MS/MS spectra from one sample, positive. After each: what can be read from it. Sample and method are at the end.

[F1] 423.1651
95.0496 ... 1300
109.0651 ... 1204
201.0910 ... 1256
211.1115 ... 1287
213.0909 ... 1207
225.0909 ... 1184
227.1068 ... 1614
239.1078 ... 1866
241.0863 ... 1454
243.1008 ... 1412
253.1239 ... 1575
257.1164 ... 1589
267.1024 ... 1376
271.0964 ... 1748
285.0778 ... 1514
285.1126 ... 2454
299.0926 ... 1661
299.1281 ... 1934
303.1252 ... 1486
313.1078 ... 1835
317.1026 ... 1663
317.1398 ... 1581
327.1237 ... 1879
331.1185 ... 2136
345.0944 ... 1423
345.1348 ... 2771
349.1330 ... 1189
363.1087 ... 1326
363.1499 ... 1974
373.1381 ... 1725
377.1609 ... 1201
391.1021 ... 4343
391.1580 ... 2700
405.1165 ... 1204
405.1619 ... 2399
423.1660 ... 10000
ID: Likely formula C21H26O9 ([M+H]+, ion C21H27O9+). Confidence 0.88. Eluted at 327 s.
Assigned peaks: 423.1660: C21H27O9+ precursor; 377.1609: C20H25O7+; 363.1087: C18H19O8+; 345.1348: C19H21O6+; 331.1185: C18H19O6+; 327.1237: C19H19O5+; 317.1398: C18H21O5+; 317.1026: C17H17O6+; 313.1078: C18H17O5+; 299.1281: C18H19O4+; 285.1126: C17H17O4+; 271.0964: C16H15O4+; 253.1239: C17H17O2+; 241.0863: C15H13O3+; 239.1078: C16H15O2+; 227.1068: C15H15O2+; 225.0909: C15H13O2+; 213.0909: C14H13O2+; 211.1115: C15H15O+; 201.0910: C13H13O2+; 109.0651: C7H9O+; 95.0496: C6H7O+

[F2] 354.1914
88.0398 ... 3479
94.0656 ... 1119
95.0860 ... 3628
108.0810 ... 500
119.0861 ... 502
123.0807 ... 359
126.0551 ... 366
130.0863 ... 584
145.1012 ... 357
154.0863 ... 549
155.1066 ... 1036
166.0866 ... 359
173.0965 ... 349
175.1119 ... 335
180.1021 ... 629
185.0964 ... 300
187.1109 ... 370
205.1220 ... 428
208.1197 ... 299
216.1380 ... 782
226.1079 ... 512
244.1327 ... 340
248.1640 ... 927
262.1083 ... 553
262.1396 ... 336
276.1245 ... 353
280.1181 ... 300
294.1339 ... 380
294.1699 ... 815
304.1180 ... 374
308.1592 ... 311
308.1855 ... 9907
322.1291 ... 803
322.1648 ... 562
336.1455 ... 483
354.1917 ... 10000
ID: Likely formula C18H27NO6 ([M+H]+, ion C18H28NO6+). Eluted at 316 s.

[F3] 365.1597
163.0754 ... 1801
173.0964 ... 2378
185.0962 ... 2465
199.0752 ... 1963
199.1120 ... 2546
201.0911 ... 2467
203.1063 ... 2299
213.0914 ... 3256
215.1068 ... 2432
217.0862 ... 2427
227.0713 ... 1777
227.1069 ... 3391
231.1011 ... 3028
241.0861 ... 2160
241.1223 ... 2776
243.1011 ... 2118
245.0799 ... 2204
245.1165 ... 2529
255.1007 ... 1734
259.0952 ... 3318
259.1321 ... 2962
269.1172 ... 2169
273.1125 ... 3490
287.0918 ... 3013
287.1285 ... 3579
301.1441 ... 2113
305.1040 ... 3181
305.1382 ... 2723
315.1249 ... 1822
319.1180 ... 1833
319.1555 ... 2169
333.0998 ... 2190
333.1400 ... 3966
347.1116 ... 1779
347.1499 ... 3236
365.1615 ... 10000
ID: Likely formula C19H24O7 ([M+H]+, ion C19H25O7+). Confidence 0.95. Eluted at 326 s.
Assigned peaks: 365.1615: C19H25O7+ precursor; 347.1499: C19H23O6+; 319.1555: C18H23O5+; 319.1180: C17H19O6+; 301.1441: C18H21O4+; 287.1285: C17H19O4+; 287.0918: C16H15O5+; 273.1125: C16H17O4+; 269.1172: C17H17O3+; 241.1223: C16H17O2+; 227.1069: C15H15O2+; 217.0862: C13H13O3+; 215.1068: C14H15O2+; 213.0914: C14H13O2+; 201.0911: C13H13O2+; 199.1120: C14H15O+; 199.0752: C13H11O2+; 185.0962: C13H13O+; 173.0964: C12H13O+; 163.0754: C10H11O2+

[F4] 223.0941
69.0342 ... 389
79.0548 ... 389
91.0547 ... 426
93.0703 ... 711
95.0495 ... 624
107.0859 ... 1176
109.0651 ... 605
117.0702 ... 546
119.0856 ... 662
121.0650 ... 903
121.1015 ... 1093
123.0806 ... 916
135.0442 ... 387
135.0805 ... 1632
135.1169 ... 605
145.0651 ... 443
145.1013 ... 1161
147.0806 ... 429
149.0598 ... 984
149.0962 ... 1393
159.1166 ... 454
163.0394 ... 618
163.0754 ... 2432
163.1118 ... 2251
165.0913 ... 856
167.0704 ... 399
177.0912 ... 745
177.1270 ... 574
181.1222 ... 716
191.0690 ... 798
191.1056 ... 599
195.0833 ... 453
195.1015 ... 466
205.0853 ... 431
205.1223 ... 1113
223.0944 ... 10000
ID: Likely formula C10H16O4 ([M+Na]+, ion C10H16NaO4+). Confidence 0.86. Eluted at 328 s.
Assigned peaks: 223.0944: C10H16NaO4+ precursor; 191.0690: C9H12NaO3+; 167.0704: C9H11O3+; 165.0913: C10H13O2+; 163.0754: C10H11O2+; 149.0962: C10H13O+; 149.0598: C9H9O2+; 147.0806: C10H11O+; 145.0651: C10H9O+; 135.0805: C9H11O+; 135.0442: C8H7O2+; 123.0806: C8H11O+; 121.1015: C9H13+; 121.0650: C8H9O+; 119.0856: C9H11+; 117.0702: C9H9+; 109.0651: C7H9O+; 107.0859: C8H11+; 95.0495: C6H7O+; 93.0703: C7H9+; 91.0547: C7H7+; 79.0548: C6H7+; 69.0342: C4H5O+
Candidates for C10H16O4 [M+Na]+, with the chance of each: Camphoric acid, CC1(C(=O)O)CCC(C(=O)O)C1(C)C, p=0.09; none of these, p=0.91

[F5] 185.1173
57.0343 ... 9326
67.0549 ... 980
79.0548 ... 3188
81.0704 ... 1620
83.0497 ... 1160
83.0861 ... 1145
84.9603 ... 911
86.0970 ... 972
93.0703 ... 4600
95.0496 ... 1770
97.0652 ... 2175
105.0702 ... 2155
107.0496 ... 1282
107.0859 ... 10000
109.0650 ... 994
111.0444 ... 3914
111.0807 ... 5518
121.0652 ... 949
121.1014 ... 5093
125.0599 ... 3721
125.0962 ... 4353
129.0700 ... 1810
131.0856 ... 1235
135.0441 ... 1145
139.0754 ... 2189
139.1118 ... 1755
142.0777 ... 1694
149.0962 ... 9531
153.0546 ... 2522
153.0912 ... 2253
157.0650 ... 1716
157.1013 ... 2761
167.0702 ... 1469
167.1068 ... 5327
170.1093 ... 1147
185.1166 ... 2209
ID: Likely formula C10H16O3 ([M+H]+, ion C10H17O3+). Confidence 0.81. Eluted at 312 s.
Assigned peaks: 185.1166: C10H17O3+ precursor; 167.1068: C10H15O2+; 153.0912: C9H13O2+; 149.0962: C10H13O+; 139.1118: C9H15O+; 139.0754: C8H11O2+; 131.0856: C10H11+; 125.0962: C8H13O+; 125.0599: C7H9O2+; 121.1014: C9H13+; 121.0652: C8H9O+; 111.0807: C7H11O+; 111.0444: C6H7O2+; 109.0650: C7H9O+; 107.0859: C8H11+; 107.0496: C7H7O+; 105.0702: C8H9+; 97.0652: C6H9O+; 95.0496: C6H7O+; 93.0703: C7H9+; 83.0861: C6H11+; 83.0497: C5H7O+; 81.0704: C6H9+; 79.0548: C6H7+; 67.0549: C5H7+; 57.0343: C3H5O+

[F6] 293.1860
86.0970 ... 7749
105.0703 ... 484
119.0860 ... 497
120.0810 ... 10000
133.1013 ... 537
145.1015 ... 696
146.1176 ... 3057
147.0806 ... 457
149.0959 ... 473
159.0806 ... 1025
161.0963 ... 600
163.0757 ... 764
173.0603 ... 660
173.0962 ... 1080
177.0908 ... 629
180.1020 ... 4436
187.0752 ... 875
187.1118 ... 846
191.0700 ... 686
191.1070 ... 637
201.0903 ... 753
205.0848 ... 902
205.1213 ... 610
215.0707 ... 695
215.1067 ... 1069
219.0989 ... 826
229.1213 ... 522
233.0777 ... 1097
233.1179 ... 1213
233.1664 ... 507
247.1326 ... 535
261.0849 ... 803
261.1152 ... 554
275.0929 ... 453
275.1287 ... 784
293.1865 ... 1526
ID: Tentatively COC(=O)C(CC(C)C)NC(=O)C(N)Cc1ccccc1 or a related isomer (C16H24N2O3, [M+H]+). Class: Carboxylic acids and derivatives. Confidence 0.51. Eluted at 324 s.
Assigned peaks: 293.1865: C16H25N2O3+ precursor; 247.1326: C15H19O3+; 233.1664: C14H21N2O+; 233.1179: C14H17O3+; 215.1067: C14H15O2+; 191.1070: C12H15O2+; 191.0700: C11H11O3+; 187.1118: C13H15O+; 180.1020: C10H14NO2+; 177.0908: C11H13O2+; 173.0962: C12H13O+; 163.0757: C10H11O2+; 161.0963: C11H13O+; 159.0806: C11H11O+; 149.0959: C10H13O+; 147.0806: C10H11O+; 146.1176: C7H16NO2+; 145.1015: C11H13+; 133.1013: C10H13+; 120.0810: C8H10N+; 119.0860: C9H11+; 105.0703: C8H9+; 86.0970: C5H12N+
Candidates for C16H24N2O3 [M+H]+, with the chance of each: COC(=O)C(CC(C)C)NC(=O)C(N)Cc1ccccc1, p=0.36; none of these, p=0.64

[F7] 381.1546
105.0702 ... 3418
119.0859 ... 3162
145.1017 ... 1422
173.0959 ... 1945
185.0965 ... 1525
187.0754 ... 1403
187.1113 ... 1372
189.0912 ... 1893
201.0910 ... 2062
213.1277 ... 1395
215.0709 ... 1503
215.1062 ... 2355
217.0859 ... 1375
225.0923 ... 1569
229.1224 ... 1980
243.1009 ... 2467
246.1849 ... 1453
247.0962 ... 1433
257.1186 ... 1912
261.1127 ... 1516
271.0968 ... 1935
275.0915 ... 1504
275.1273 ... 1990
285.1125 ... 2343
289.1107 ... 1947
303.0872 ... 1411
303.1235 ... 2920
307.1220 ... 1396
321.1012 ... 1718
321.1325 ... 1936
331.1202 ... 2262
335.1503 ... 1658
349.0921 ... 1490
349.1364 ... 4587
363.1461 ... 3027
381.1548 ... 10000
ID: Likely formula C19H24O8 ([M+H]+, ion C19H25O8+). Confidence 0.84. Eluted at 322 s.
Assigned peaks: 381.1548: C19H25O8+ precursor; 363.1461: C19H23O7+; 335.1503: C18H23O6+; 303.1235: C17H19O5+; 303.0872: C16H15O6+; 285.1125: C17H17O4+; 275.0915: C15H15O5+; 271.0968: C16H15O4+; 261.1127: C15H17O4+; 257.1186: C16H17O3+; 247.0962: C14H15O4+; 229.1224: C15H17O2+; 217.0859: C13H13O3+; 215.0709: C13H11O3+; 213.1277: C15H17O+; 201.0910: C13H13O2+; 189.0912: C12H13O2+; 187.0754: C12H11O2+; 185.0965: C13H13O+; 173.0959: C12H13O+; 145.1017: C11H13+; 119.0859: C9H11+; 105.0702: C8H9+

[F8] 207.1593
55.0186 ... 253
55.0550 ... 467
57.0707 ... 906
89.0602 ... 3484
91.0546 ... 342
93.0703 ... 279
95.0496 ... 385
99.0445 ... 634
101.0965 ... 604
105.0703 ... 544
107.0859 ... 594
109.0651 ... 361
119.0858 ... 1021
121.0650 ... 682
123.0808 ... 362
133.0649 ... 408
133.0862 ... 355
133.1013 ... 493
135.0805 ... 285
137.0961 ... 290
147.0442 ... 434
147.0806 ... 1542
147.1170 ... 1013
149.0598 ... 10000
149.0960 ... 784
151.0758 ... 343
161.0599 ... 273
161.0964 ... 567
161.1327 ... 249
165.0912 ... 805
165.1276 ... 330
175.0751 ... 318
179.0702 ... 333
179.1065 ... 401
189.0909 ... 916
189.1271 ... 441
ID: Tentative composition C10H23O4+. This spectrum alone may not be enough to confirm it. Some main peaks are unassigned, so the spectrum may be mixed. Eluted at 320 s.

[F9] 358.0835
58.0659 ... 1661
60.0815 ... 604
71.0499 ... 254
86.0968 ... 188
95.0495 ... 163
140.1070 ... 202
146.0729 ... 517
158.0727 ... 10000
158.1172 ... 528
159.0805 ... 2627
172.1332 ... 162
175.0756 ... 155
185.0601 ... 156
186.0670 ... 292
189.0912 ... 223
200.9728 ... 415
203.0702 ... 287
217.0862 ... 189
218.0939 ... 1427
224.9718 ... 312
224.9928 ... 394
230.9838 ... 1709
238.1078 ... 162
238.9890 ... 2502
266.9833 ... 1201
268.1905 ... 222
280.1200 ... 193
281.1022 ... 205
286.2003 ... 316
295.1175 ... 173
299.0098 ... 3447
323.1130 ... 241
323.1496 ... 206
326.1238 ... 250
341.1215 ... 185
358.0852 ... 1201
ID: Probably not a sample metabolite as such: calcium adduct ion, CaC10H24NO8S+. Confidence 0.54. Eluted at 327 s.

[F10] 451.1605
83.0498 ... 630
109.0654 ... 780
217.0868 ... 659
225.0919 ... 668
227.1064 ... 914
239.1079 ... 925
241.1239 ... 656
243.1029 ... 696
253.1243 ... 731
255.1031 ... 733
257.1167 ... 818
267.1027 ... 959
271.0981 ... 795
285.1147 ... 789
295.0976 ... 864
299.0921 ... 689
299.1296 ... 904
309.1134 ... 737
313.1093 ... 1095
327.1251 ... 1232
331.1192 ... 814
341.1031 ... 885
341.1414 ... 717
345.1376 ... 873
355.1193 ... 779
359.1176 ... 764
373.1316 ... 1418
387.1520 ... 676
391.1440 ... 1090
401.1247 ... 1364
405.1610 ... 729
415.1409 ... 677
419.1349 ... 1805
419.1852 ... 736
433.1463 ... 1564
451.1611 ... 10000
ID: Tentative composition C22H27O10+. Confidence 0.84. Eluted at 320 s.
Assigned peaks: 451.1611: C22H27O10+ precursor; 419.1349: C21H23O9+; 415.1409: C22H23O8+; 401.1247: C21H21O8+; 355.1193: C20H19O6+; 341.1031: C19H17O6+; 331.1192: C18H19O6+; 309.1134: C19H17O4+; 299.1296: C18H19O4+; 299.0921: C17H15O5+; 271.0981: C16H15O4+; 267.1027: C17H15O3+; 255.1031: C16H15O3+; 243.1029: C15H15O3+; 241.1239: C16H17O2+; 239.1079: C16H15O2+; 227.1064: C15H15O2+; 225.0919: C15H13O2+; 217.0868: C13H13O3+; 109.0654: C7H9O+; 83.0498: C5H7O+

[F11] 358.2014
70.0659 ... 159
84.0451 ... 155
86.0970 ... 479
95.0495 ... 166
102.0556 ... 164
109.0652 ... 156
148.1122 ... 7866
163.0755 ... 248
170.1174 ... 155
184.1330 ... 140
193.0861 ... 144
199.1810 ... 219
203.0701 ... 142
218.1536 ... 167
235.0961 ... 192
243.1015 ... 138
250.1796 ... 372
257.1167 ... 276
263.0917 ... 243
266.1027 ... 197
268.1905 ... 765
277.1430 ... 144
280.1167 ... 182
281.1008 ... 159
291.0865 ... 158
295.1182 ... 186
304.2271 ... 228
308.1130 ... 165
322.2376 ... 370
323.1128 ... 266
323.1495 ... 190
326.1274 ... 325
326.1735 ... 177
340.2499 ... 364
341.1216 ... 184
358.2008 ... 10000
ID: Tentative composition C21H28NO4+. Confidence 0.67. Eluted at 311 s.
Assigned peaks: 358.2008: C21H28NO4+ precursor; 148.1122: C10H14N+; 86.0970: C5H12N+

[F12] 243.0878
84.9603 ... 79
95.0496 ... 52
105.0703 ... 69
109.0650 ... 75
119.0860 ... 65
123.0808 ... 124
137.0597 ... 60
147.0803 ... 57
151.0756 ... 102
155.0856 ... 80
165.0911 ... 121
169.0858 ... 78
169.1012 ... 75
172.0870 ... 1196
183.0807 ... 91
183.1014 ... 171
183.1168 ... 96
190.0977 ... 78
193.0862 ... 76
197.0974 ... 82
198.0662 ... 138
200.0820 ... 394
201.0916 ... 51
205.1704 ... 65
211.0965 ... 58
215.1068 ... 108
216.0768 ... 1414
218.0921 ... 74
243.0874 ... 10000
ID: [M+H]+ of C12H10N4O2; probably lumichrome, Cc1cc2nc3[nH]c(=O)[nH]c(=O)c3nc2cc1C or a near isomer. Confidence 0.86. Eluted at 316 s.
Assigned peaks: 243.0874: C12H11N4O2+ precursor; 216.0768: C11H10N3O2+; 200.0820: C11H10N3O+; 198.0662: C11H8N3O+; 172.0870: C10H10N3+; 147.0803: C10H11O+; 137.0597: C8H9O2+; 119.0860: C9H11+; 105.0703: C8H9+

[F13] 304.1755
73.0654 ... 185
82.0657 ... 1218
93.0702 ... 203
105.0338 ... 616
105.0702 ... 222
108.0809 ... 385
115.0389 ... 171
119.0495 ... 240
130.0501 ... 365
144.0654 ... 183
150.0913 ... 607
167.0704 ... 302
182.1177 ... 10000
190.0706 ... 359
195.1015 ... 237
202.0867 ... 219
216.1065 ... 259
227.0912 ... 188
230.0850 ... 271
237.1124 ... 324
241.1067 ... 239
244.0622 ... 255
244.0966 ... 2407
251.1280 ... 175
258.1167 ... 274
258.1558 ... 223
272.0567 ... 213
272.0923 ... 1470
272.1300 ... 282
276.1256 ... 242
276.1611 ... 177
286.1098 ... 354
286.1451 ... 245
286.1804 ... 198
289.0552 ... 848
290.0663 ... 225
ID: Tentative composition C14H26NO6+. This spectrum alone may not be enough to confirm it. Confidence 0.58. Eluted at 314 s.
Assigned peaks: 182.1177: C10H16NO2+; 150.0913: C9H12NO+; 105.0338: C7H5O+

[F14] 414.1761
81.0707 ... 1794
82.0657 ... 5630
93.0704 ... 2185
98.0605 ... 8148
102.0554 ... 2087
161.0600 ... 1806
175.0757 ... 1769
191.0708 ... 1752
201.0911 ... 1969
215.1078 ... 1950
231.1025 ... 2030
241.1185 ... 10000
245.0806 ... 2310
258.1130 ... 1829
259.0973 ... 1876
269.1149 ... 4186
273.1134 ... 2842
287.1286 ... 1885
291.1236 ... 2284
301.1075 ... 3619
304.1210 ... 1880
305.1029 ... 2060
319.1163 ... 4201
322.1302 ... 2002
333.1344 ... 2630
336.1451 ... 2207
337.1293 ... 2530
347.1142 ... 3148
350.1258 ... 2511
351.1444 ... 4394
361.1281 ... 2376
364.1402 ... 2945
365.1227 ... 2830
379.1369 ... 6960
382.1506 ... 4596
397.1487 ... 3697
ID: Tentative composition C19H28NO9+. Confidence 0.60. Eluted at 317 s.
Assigned peaks: 382.1506: C18H24NO8+; 364.1402: C18H22NO7+; 361.1281: C19H21O7+; 351.1444: C18H23O7+; 347.1142: C18H19O7+; 337.1293: C17H21O7+; 336.1451: C17H22NO6+; 333.1344: C18H21O6+; 322.1302: C16H20NO6+; 305.1029: C16H17O6+; 301.1075: C17H17O5+; 291.1236: C16H19O5+; 287.1286: C17H19O4+; 273.1134: C16H17O4+; 231.1025: C14H15O3+; 215.1078: C14H15O2+; 201.0911: C13H13O2+; 191.0708: C11H11O3+; 175.0757: C11H11O2+; 161.0600: C10H9O2+; 93.0704: C7H9+; 81.0707: C6H9+

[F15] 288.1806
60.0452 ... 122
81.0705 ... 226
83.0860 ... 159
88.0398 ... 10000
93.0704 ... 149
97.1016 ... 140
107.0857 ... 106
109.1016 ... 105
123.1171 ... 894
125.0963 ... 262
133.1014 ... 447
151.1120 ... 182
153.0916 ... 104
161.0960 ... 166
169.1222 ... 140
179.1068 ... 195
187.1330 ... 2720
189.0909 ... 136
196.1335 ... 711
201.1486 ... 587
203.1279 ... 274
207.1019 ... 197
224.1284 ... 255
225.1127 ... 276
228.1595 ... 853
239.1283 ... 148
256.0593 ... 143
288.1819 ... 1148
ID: Likely formula C14H25NO5 ([M+H]+, ion C14H26NO5+). Class: Carboxylic acids and derivatives. Confidence 0.87. Eluted at 323 s.
Assigned peaks: 288.1819: C14H26NO5+ precursor; 228.1595: C12H22NO3+; 201.1486: C11H21O3+; 196.1335: C11H18NO2+; 187.1330: C10H19O3+; 133.1014: C10H13+; 123.1171: C9H15+; 88.0398: C3H6NO2+

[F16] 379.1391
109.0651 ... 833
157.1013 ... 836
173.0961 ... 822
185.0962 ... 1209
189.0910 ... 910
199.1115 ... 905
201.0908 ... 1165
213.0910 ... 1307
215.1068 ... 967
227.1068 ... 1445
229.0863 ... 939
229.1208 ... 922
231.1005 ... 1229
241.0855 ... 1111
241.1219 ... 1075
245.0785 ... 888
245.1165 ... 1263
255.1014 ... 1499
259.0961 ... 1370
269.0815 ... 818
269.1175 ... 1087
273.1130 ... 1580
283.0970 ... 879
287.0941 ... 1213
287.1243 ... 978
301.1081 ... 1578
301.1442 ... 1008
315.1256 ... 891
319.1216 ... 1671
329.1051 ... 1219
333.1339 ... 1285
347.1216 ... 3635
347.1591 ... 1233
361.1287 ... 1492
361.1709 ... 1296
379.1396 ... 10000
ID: Likely formula C19H22O8 ([M+H]+, ion C19H23O8+). Confidence 0.70. Eluted at 315 s.
Assigned peaks: 379.1396: C19H23O8+ precursor; 361.1287: C19H21O7+; 333.1339: C18H21O6+; 301.1442: C18H21O4+; 301.1081: C17H17O5+; 283.0970: C17H15O4+; 273.1130: C16H17O4+; 269.1175: C17H17O3+; 269.0815: C16H13O4+; 255.1014: C16H15O3+; 229.0863: C14H13O3+; 227.1068: C15H15O2+; 215.1068: C14H15O2+; 213.0910: C14H13O2+; 201.0908: C13H13O2+; 199.1115: C14H15O+; 189.0910: C12H13O2+; 185.0962: C13H13O+; 173.0961: C12H13O+; 157.1013: C12H13+; 109.0651: C7H9O+

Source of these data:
Source given for the study: dissolved organic matter
Instrument: Q Exactive Plus
Preparation in this study: Solid-phase extraction (PPL) of DOM; LC-MS/MS on Q Exactive Plus, positive mode, MS2 acquisition.
Material: dissolved organic matter, PPL extract
Dataset: NIOZ data for DOM interlaboratory study
